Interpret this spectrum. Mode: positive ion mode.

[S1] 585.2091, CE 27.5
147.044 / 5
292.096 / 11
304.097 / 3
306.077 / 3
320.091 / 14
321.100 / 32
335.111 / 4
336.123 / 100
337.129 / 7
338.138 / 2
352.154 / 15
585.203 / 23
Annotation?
Unassigned.

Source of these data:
Source given for the study: Coptis chinensis
Acquired on: Q Exactive
Dataset: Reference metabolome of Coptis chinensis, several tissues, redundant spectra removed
